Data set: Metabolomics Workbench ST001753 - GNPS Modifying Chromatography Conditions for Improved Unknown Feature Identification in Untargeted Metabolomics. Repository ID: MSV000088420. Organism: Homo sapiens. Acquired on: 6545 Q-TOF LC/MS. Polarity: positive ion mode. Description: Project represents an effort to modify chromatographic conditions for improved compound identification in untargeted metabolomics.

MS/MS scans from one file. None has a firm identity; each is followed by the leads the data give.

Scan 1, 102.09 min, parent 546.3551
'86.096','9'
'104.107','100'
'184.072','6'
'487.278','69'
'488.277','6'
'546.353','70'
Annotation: Likely formula C26H54NO7P ([M+Na]+, ion C26H54NNaO7P+). Likely class: Glycerophospholipids.
Fragment ions: 546.353 = C26H54NNaO7P+ precursor | 487.278 = C23H45NaO7P+ | 104.107 = C5H14NO+ | 86.096 = C5H12N+

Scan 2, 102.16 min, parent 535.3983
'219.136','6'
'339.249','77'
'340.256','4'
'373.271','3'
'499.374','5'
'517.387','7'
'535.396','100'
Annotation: Tentative formulas, best first: C30H56NaO6+ 0.10.

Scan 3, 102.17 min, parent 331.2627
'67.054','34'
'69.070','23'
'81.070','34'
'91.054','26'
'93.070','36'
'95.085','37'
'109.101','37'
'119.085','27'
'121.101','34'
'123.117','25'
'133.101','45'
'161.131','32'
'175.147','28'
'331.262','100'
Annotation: Tentatively the lipid FA 22:4;O (C22H36O3, [M+H-H2O]+).
Fragment ions: 331.262 = C22H35O2+ precursor | 175.147 = C13H19+ | 133.101 = C10H13+ | 123.117 = C9H15+ | 121.101 = C9H13+ | 119.085 = C9H11+ | 109.101 = C8H13+ | 95.085 = C7H11+ | 93.070 = C7H9+ | 91.054 = C7H7+ | 81.070 = C6H9+ | 69.070 = C5H9+ | 67.054 = C5H7+

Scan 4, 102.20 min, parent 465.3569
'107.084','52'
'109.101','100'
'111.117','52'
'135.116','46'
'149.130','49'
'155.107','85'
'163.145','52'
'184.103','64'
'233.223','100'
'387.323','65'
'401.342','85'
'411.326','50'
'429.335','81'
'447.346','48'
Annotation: Neutral losses: H2O to 447.346, 2 H2O to 429.335. Fragments with one fitting formula: 155.107 C9H15O2+, 135.116 C10H15+, 111.117 C8H15+, 109.101 C8H13+.

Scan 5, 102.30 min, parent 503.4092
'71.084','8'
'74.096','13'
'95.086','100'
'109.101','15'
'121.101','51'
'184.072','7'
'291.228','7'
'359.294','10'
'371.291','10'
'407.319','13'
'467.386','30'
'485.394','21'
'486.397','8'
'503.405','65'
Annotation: Neutral losses: 2 H2O to 467.386. Fragments with one fitting formula: 121.101 C9H13+, 109.101 C8H13+, 95.086 C7H11+, 74.096 C4H12N+.

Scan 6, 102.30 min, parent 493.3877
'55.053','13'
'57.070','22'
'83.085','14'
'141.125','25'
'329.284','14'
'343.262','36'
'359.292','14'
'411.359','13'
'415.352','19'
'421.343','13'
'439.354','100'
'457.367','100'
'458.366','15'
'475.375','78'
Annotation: Ion formula probably C30H53O5+.

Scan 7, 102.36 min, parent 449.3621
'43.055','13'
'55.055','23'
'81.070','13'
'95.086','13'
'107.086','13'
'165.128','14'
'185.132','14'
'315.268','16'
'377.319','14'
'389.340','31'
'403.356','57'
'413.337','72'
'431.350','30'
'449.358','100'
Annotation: Neutral losses: H2O to 431.350, CH2O2 to 403.356, C2H4O2 to 389.340. Fragments with one fitting formula: 107.086 C8H11+, 95.086 C7H11+, 81.070 C6H9+, 43.055 C3H7+.

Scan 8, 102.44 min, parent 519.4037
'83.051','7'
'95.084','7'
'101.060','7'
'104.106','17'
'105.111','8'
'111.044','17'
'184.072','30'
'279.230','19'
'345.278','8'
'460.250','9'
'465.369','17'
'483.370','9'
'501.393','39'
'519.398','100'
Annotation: Neutral losses: H2O to 501.393, 3 H2O to 465.369. Fragments with one fitting formula: 111.044 C6H7O2+, 104.106 C5H14NO+, 101.060 C5H9O2+, 95.084 C7H11+. Commonly read as 104.106 (choline), though other structures fit.

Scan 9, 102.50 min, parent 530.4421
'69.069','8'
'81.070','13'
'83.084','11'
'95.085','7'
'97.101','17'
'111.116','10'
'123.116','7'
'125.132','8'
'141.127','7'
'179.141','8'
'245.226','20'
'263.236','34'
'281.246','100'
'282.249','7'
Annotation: Ion formula probably C30H60NO6+.
Fragment ions: 281.246 = C18H33O2+ | 263.236 = C18H31O+ | 245.226 = C18H29+ | 141.127 = C9H17O+ | 125.132 = C9H17+ | 123.116 = C9H15+ | 111.116 = C8H15+ | 97.101 = C7H13+ | 95.085 = C7H11+ | 81.070 = C6H9+ | 69.069 = C5H9+
Structure candidates for C30H56O6 [M+NH4]+, most likely first: 9,10-di(hexanoyloxy)octadecanoic acid, CCCCCCCCC(OC(=O)CCCCC)C(CCCCCCCC(=O)O)OC(=O)CCCCC 0.14 | not listed 0.86

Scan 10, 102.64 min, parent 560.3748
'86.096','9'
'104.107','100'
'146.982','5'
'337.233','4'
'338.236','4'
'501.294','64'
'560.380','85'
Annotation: Fragments with one fitting formula: 104.107 C5H14NO+, 86.096 C5H12N+. Commonly read as 104.107 (choline), though other structures fit.

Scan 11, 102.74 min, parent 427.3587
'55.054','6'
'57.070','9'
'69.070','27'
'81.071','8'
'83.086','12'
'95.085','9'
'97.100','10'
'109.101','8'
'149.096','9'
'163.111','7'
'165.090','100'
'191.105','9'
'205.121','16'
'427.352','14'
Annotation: Likely formula C29H46O2 ([M+H]+, ion C29H47O2+).
Fragment ions: 427.352 = C29H47O2+ precursor | 165.090 = C10H13O2+ | 163.111 = C11H15O+ | 149.096 = C10H13O+ | 109.101 = C8H13+ | 97.100 = C7H13+ | 95.085 = C7H11+ | 83.086 = C6H11+ | 69.070 = C5H9+ | 57.070 = C4H9+ | 55.054 = C4H7+
Structure candidates for C29H46O2 [M+H]+, most likely first: CC(C)=CCCC(C)=CCCC(C)CCCC1(C)CCc2c(C)c(O)c(C)c(C)c2O1 0.49 | not listed 0.51

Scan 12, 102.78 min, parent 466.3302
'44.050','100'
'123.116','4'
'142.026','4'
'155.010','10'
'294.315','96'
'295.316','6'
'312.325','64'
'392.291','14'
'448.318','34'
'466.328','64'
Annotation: Likely the lipid LPE O-18:1 (C23H48NO6P, [M+H]+).
Fragment ions: 466.328 = C23H49NO6P+ precursor | 448.318 = C23H47NO5P+ | 392.291 = C20H43NO4P+ | 312.325 = C20H42NO+ | 294.315 = C20H40N+ | 155.010 = C3H8O5P+ | 142.026 = C2H9NO4P+ | 123.116 = C9H15+ | 44.050 = C2H6N+

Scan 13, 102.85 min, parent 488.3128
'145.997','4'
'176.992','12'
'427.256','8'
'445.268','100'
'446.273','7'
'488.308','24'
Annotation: Likely the lipid LPE O-18:1 (C23H48NO6P, [M+Na]+).
Fragment ions: 488.308 = C23H48NNaO6P+ precursor | 445.268 = C21H43NaO6P+ | 427.256 = C21H41NaO5P+ | 176.992 = C3H7NaO5P+ | 145.997 = C2H6NNaO3P+

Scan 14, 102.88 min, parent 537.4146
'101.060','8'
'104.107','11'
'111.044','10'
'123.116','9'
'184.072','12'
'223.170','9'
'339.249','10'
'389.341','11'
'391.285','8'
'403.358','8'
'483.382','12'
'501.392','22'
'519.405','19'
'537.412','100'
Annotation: Neutral losses: 2 H2O to 501.392, 3 H2O to 483.382. Fragments with one fitting formula: 123.116 C9H15+, 111.044 C6H7O2+, 104.107 C5H14NO+, 101.060 C5H9O2+. Commonly read as 104.107 (choline), though other structures fit.

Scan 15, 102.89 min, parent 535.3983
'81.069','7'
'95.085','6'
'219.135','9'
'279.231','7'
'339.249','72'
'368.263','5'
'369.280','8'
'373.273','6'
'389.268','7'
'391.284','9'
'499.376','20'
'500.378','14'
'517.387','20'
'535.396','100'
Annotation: Neutral losses: H2O to 517.387, 2 H2O to 499.376. Fragments with one fitting formula: 95.085 C7H11+, 81.069 C6H9+.
